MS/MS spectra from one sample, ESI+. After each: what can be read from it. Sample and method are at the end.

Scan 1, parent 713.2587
177.0546 100 C10H9O3+
145.0284 63 C9H5O2+
117.0338 30 C8H5O+
89.0391 11 C7H5+
131.0493 11 C9H7O+
149.0597 10 C9H9O2+
137.0598 7 C8H9O2+
103.0546 6 C8H7+
161.0598 6 C10H9O2+
189.0547 5 C11H9O3+
163.0754 4 C10H11O2+
178.0581 4
247.0595 3
311.0919 3
134.0363 2
105.0703 2
91.0548 2
325.1430 2
Annotation: [M+H]+ of C40H40O12; a weak lead is Boehmenan, COc1cc(C=CC(=O)OCCCc2cc(OC)c3c(c2)C(COC(=O)C=Cc2ccc(O)c(OC)c2)C(c2ccc(O)c(OC)c2)O3)ccc1O or something close to it. Estimated probability 0.51. CE 27.5.
Ranked candidates: COc1cc(C=CC(=O)OCCCc2ccc(OC)c3c2C(COC(=O)C=Cc2ccc(O)c(OC)c2)C(c2ccc(O)c(OC)c2)O3)ccc1O as [M+H]+ (15%); Boehmenan, COc1cc(C=CC(=O)OCCCc2cc(OC)c3c(c2)C(COC(=O)C=Cc2ccc(O)c(OC)c2)C(c2ccc(O)c(OC)c2)O3)ccc1O as [M+H]+ (13%); Erythro-carolignan E, COc1cc(C=CC(=O)OCCCc2ccc(OC(COC(=O)C=Cc3ccc(O)c(OC)c3)C(O)c3ccc(O)c(OC)c3)c(OC)c2)ccc1O as [M+H-H2O]+ (4%); not listed (68%)

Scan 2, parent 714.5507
262.2530 100 C18H32N+
516.4774 28 C34H62NO2+
94.0657 16 C6H8N+
534.4882 16 C34H64NO3+
79.0550 10 C6H7+
67.0551 10 C5H7+
81.0706 10 C6H9+
263.2571 9
93.0704 9 C7H9+
69.0707 9 C5H9+
280.2636 8 C18H34NO+
95.0734 8
91.0548 7 C7H7+
272.2583 7 C16H34NO2+
95.0860 7 C7H11+
250.2531 7 C17H32N+
82.0658 7 C5H8N+
55.0552 6 C4H7+
121.1012 6 C9H13+
504.4779 6 C33H62NO2+
105.0701 5 C8H9+
56.0504 5 C3H6N+
96.0816 5 C6H10N+
119.0858 5 C9H11+
245.2277 4 C18H29+
108.0813 4 C7H10N+
107.0859 4 C8H11+
517.4800 4
518.4916 4
83.0861 4
133.1013 3
233.2259 3
135.1169 3
80.0502 3
85.0290 3
535.4884 3
Annotation: A weak lead: HexCer 34:2;O3, C40H75NO9, [M+H]+. Estimated probability 0.60. CE 27.5.

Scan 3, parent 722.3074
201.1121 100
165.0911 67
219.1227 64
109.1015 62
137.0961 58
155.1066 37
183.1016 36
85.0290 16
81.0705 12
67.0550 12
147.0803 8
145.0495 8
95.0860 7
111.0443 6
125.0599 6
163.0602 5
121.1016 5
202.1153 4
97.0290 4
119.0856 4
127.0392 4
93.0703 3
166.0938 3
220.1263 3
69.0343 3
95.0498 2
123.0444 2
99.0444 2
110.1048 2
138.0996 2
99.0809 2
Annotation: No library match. Tentative formulas, best first: C28H52NO20+ (94% of fragment height). Assuming C28H52NO20+: peaks explained: 219.1227 C10H19O5+, 201.1121 C10H17O4+, 183.1016 C10H15O3+, 165.0911 C10H13O2+, 163.0602 C6H11O5+, 155.1066 C9H15O2+, 147.0803 C10H11O+, 145.0495 C6H9O4+, 137.0961 C9H13O+, 125.0599 C7H9O2+, 121.1016 C9H13+, 111.0443 C6H7O2+, 109.1015 C8H13+, 97.0290 C5H5O2+, 95.0860 C7H11+, 85.0290 C4H5O2+, 81.0705 C6H9+, 67.0550 C5H7+. CE 27.5.

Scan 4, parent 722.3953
475.2690 100
81.0342 46 C5H5O+
457.2581 30
267.1591 28 C15H23O4+
283.1538 23 C15H23O5+
91.0547 20 C7H7+
81.0706 19 C6H9+
79.0549 19 C6H7+
95.0497 18 C6H7O+
383.2214 18 C24H31O4+
67.0550 18 C5H7+
93.0704 17 C7H9+
83.0862 16 C6H11+
105.0702 14 C8H9+
163.1118 13 C11H15O+
493.2791 13
55.0550 12 C4H7+
476.2723 12
57.0344 12 C3H5O+
107.0859 11 C8H11+
119.0858 11 C9H11+
107.0494 10 C7H7O+
193.1226 9 C12H17O2+
129.0701 8 C10H9+
145.1010 8 C11H13+
95.0861 7 C7H11+
401.2309 7
97.1018 7 C7H13+
121.1015 7 C9H13+
83.0498 7 C5H7O+
117.0701 7 C9H9+
131.0857 7 C10H11+
111.0806 6 C7H11O+
55.0187 5 C3H3O+
109.0650 5 C7H9O+
135.1172 5 C10H15+
Annotation: Ion formula probably C34H60NO15+. Estimated probability 0.63. CE 27.5.

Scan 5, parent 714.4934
81.0705 100 C6H9+
483.3103 92 C30H43O5+
135.1169 76 C10H15+
109.0652 71 C7H9O+
329.2473 66 C22H33O2+
465.3007 56 C30H41O4+
93.0704 50 C7H9+
107.0859 48 C8H11+
95.0860 46 C7H11+
155.0703 39 C8H11O3+
79.0549 31 C6H7+
119.0859 30 C9H11+
447.2893 30
159.1167 27 C12H15+
105.0703 27 C8H9+
67.0551 27 C5H7+
145.1012 26 C11H13+
184.0731 24 C9H12O4+•
171.1168 24 C13H15+
55.0550 22 C4H7+
157.1014 22 C12H13+
109.1015 21 C8H13+
133.1013 21 C10H13+
185.1327 21 C14H17+
91.0548 19 C7H7+
183.1168 19 C14H15+
69.0707 18 C5H9+
197.1322 16 C15H17+
147.1164 16 C11H15+
131.0856 16 C10H11+
169.1015 16 C13H13+
137.1322 16 C10H17+
173.1328 15 C13H17+
121.1012 15 C9H13+
143.0856 15 C11H11+
311.2361 14
Annotation: C42H68NO8+; most likely C42H64O8 as [M+NH4]+. No structure assigned. Estimated probability 0.77. CE 27.5.

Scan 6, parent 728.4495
184.0734 100 C5H15NO4P+
86.0971 33 C5H12N+
125.0001 23 C2H6O4P+
60.0817 6 C3H10N+
71.0737 4
98.9847 4
728.4519 3 C38H67NO10P+ precursor
104.1074 2
Annotation: A weak lead: PS 32:4, C38H66NO10P, [M+H]+. Estimated probability 0.67. CE 27.5.

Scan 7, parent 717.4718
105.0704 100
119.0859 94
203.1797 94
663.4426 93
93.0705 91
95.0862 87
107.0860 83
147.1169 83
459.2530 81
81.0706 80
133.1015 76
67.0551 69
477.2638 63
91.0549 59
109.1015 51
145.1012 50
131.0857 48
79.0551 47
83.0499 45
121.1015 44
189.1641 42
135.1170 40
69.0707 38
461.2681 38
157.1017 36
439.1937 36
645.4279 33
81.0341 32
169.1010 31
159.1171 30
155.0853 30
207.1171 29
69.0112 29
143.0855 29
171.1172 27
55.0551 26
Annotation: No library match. Tentative formulas, best first: C45H65O7+ (82% of fragment height). Precursor loses 3 H2O to 663.4426. Low-mass fragments fit 171.1172 C13H15+, 169.1010 C13H13+, 159.1171 C12H15+, 157.1017 C12H13+, 155.0853 C12H11+, 147.1169 C11H15+, 145.1012 C11H13+, 143.0855 C11H11+, 135.1170 C10H15+, 133.1015 C10H13+, 131.0857 C10H11+, 121.1015 C9H13+, 119.0859 C9H11+, 109.1015 C8H13+, 107.0860 C8H11+, 105.0704 C8H9+, 95.0862 C7H11+, 93.0705 C7H9+, 91.0549 C7H7+, 81.0341 C5H5O+. Possible markers: 91.0549 (benzyl or tropylium). CE 27.5.

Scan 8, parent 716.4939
519.4047 100 C32H55O5+
281.1749 51 C16H25O4+
313.2739 44 C19H37O3+
79.0549 41 C6H7+
93.0706 36 C7H9+
81.0706 33 C6H9+
67.0550 31 C5H7+
91.0548 30 C7H7+
95.0862 29 C7H11+
57.0708 26 C4H9+
105.0705 26 C8H9+
147.1171 23 C11H15+
71.0863 18 C5H11+
119.0857 17 C9H11+
171.1169 16 C13H15+
520.4077 14
207.1380 14 C13H19O2+
69.0708 13 C5H9+
55.0550 11 C4H7+
57.0343 11 C3H5O+
83.0862 11 C6H11+
85.1019 10 C6H13+
95.0498 10 C6H7O+
129.0700 9 C10H9+
133.1014 9 C10H13+
107.0859 9 C8H11+
184.0742 8
109.1017 8 C8H13+
83.0499 7 C5H7O+
109.0651 7 C7H9O+
123.1172 5 C9H15+
161.1328 5 C12H17+
89.0604 5
121.1015 4 C9H13+
189.1281 4 C13H17O+
81.0343 4 C5H5O+
Annotation: Ion formula probably C38H70NO11+. This spectrum alone may not be enough to confirm it. Estimated probability 0.62. CE 27.5.

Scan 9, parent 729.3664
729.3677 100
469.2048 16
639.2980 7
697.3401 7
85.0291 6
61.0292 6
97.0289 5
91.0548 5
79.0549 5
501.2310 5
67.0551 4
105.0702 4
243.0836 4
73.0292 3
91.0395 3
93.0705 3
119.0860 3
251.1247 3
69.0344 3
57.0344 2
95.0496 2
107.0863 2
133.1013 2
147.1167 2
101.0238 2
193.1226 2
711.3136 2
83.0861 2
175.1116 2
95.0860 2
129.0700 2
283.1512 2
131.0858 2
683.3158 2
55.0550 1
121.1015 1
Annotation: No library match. Tentative formulas, best first: C34H58NaO15+ (63% of fragment height). Precursor loses CH4O to 697.3401. Low-mass fragments fit 147.1167 C11H15+, 133.1013 C10H13+, 131.0858 C10H11+, 129.0700 C10H9+, 121.1015 C9H13+, 119.0860 C9H11+, 105.0702 C8H9+, 101.0238 C4H5O3+, 97.0289 C5H5O2+, 95.0860 C7H11+, 95.0496 C6H7O+, 93.0705 C7H9+, 91.0548 C7H7+, 91.0395 C3H7O3+, 83.0861 C6H11+. Possible markers: 91.0548 (benzyl or tropylium). CE 27.5.

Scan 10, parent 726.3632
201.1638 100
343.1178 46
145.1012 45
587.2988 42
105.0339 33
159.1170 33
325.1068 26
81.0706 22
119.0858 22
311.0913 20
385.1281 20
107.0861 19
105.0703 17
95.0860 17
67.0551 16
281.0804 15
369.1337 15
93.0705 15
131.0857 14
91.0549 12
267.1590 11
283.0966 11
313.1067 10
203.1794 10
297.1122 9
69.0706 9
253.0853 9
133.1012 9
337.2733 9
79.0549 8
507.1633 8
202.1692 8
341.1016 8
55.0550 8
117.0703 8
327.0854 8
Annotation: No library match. Tentative formulas, best first: C43H52NO9+ (85% of fragment height). Low-mass fragments fit 159.1170 C12H15+, 145.1012 C11H13+, 133.1012 C10H13+, 131.0857 C10H11+, 119.0858 C9H11+, 117.0703 C9H9+, 107.0861 C8H11+, 105.0703 C8H9+, 95.0860 C7H11+, 93.0705 C7H9+, 91.0549 C7H7+, 79.0549 C6H7+. CE 27.5.

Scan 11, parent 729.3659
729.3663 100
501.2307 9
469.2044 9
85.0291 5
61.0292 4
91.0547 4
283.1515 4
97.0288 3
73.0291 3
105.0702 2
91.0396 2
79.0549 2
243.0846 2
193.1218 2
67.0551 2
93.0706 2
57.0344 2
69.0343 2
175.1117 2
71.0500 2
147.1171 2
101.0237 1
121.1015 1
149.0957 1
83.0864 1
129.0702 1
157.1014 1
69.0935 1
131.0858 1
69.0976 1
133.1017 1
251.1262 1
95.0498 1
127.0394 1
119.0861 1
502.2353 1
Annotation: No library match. Formula: undetermined. Low-mass fragments fit 157.1014 C12H13+, 147.1171 C11H15+, 133.1017 C10H13+, 131.0858 C10H11+, 129.0702 C10H9+, 127.0394 C6H7O3+, 121.1015 C9H13+, 119.0861 C9H11+, 105.0702 C8H9+, 101.0237 C4H5O3+, 97.0288 C5H5O2+, 91.0547 C7H7+, 91.0396 C3H7O3+, 85.0291 C4H5O2+. Possible markers: 91.0547 (benzyl or tropylium). CE 27.5.

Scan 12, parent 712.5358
260.2375 100 C18H30N+
67.0551 66 C5H7+
81.0706 45 C6H9+
82.0658 42 C5H8N+
243.2110 39 C18H27+
95.0861 38 C7H11+
91.0548 27 C7H7+
79.0550 24 C6H7+
532.4721 22 C34H62NO3+
109.1016 21 C8H13+
117.0702 21 C9H9+
131.0858 21 C10H11+
514.4622 20 C34H60NO2+
105.0704 20 C8H9+
368.3156 17 C22H42NO3+
119.0859 16 C9H11+
55.0551 15 C4H7+
272.2587 15 C16H34NO2+
145.1013 15 C11H13+
60.0453 15 C2H6NO+
93.0705 15 C7H9+
94.0658 14 C6H8N+
121.0889 14 C8H11N+•
278.2481 13 C18H32NO+
69.0708 12 C5H9+
133.1013 11 C10H13+
159.1172 11 C12H15+
83.0861 10 C6H11+
96.0814 10 C6H10N+
56.0504 9 C3H6N+
123.1172 9 C9H15+
120.0811 9 C8H10N+
57.0708 8 C4H9+
121.1015 8 C9H13+
107.0860 7 C8H11+
231.2103 7 C17H27+
Annotation: A weak lead: HexCer 34:3;O3, C40H73NO9, [M+H]+. Estimated probability 0.81. CE 27.5.

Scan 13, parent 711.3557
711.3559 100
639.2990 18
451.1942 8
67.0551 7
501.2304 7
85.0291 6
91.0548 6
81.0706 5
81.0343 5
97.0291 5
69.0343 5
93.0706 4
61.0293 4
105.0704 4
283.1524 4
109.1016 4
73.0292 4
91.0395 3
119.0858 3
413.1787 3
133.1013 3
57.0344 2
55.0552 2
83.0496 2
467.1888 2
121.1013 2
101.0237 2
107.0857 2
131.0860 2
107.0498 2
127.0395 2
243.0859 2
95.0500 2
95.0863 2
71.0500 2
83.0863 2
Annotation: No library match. Formula: undetermined. Low-mass fragments fit 133.1013 C10H13+, 131.0860 C10H11+, 127.0395 C6H7O3+, 121.1013 C9H13+, 119.0858 C9H11+, 109.1016 C8H13+, 107.0857 C8H11+, 107.0498 C7H7O+, 105.0704 C8H9+, 101.0237 C4H5O3+, 97.0291 C5H5O2+, 91.0548 C7H7+, 91.0395 C3H7O3+, 83.0496 C5H7O+. Possible markers: 91.0548 (benzyl or tropylium). CE 27.5.

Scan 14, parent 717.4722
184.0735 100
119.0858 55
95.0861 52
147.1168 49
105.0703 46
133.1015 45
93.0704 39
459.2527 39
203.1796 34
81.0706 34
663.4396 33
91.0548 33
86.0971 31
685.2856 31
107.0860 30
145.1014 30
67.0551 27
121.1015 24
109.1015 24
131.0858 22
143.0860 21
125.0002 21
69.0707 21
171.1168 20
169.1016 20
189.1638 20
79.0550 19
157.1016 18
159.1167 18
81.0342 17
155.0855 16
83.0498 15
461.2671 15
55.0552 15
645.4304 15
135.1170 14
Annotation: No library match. Formula: undetermined. Low-mass fragments fit 171.1168 C13H15+, 169.1016 C13H13+, 159.1167 C12H15+, 157.1016 C12H13+, 155.0855 C12H11+, 147.1168 C11H15+, 145.1014 C11H13+, 143.0860 C11H11+, 135.1170 C10H15+, 133.1015 C10H13+, 131.0858 C10H11+, 121.1015 C9H13+, 119.0858 C9H11+, 109.1015 C8H13+, 107.0860 C8H11+, 105.0703 C8H9+, 95.0861 C7H11+, 93.0704 C7H9+, 91.0548 C7H7+. Possible markers: 91.0548 (benzyl or tropylium). CE 27.5.

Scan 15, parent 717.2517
597.2304 100 C30H38NaO11+
717.2508 24 C37H42NaO13+ precursor
537.2090 11 C28H34NaO9+
598.2337 11
553.2404 3
493.2183 2
Annotation: C37H42NaO13+; most likely C37H42O13 as [M+Na]+. No structure assigned. Estimated probability 0.87. CE 27.5.

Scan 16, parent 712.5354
260.2375 100 C18H30N+
67.0551 77 C5H7+
81.0706 61 C6H9+
91.0548 61 C7H7+
95.0861 52 C7H11+
60.0453 52 C2H6NO+
105.0703 49 C8H9+
82.0658 48 C5H8N+
131.0857 45 C10H11+
117.0702 41 C9H9+
79.0549 36 C6H7+
261.2204 35
514.4617 34 C34H60NO2+
93.0704 31 C7H9+
119.0859 30 C9H11+
243.2111 27 C18H27+
532.4727 25 C34H62NO3+
109.1016 24 C8H13+
69.0707 23 C5H9+
145.1014 22 C11H13+
278.2473 22
55.0551 22 C4H7+
83.0861 18 C6H11+
121.1014 17 C9H13+
272.2581 16 C16H34NO2+
123.1171 14 C9H15+
57.0708 14 C4H9+
231.2108 14 C17H27+
107.0859 12 C8H11+
80.0503 12 C5H6N+
94.0656 11 C6H8N+
133.1016 11 C10H13+
97.1018 11 C7H13+
71.0862 10 C5H11+
336.2901 9 C21H38NO2+
98.0603 8 C5H8NO+
Annotation: A weak lead: HexCer 34:3;O3, C40H73NO9, [M+H]+. Estimated probability 0.81. CE 27.5.

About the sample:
Organism listed for the study: Schisandra chinensis
Mass spectrometer: Q Exactive
Study: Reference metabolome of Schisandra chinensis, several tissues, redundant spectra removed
